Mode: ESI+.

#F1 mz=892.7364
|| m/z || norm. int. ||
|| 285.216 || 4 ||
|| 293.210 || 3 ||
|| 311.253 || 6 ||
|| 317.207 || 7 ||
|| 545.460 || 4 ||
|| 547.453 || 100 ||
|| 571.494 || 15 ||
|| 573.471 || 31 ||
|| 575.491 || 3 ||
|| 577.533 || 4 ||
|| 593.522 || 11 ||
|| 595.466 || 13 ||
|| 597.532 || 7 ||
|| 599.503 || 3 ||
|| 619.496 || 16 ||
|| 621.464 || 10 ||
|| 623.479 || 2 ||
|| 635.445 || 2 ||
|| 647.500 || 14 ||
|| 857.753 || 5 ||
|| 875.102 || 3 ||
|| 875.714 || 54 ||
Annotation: Ion formula probably C57H98NO6+. A better scan would help confirm this. RT = 26.3 min

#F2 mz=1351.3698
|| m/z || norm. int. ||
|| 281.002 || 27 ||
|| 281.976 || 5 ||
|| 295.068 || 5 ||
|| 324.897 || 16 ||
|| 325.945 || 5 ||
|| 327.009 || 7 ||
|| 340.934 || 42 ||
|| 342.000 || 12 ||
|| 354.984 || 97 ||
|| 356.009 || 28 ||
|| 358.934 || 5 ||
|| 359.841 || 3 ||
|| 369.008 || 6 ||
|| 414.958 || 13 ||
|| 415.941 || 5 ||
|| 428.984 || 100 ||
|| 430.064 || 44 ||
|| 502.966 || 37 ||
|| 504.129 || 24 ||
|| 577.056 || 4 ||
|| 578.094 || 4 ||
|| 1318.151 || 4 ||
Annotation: Reads as siloxane background ion. A better scan would help confirm this. RT = 26.3 min

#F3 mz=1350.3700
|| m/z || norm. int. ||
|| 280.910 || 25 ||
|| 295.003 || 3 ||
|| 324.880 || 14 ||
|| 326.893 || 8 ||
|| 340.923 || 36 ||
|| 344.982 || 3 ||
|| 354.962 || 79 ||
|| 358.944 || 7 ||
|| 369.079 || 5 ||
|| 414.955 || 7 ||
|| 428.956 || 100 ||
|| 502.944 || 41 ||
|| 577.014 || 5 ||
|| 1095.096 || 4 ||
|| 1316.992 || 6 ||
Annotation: Reads as siloxane background ion. A better scan would help confirm this. RT = 26.4 min

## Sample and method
Sample origin: Homo sapiens
MS platform: LTQ Velos ETD
Study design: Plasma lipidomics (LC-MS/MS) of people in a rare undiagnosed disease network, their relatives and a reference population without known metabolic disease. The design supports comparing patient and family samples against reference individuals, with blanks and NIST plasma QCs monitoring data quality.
Method: LC-MS/MS lipidomics positive mode
Material: blood plasma
Clinical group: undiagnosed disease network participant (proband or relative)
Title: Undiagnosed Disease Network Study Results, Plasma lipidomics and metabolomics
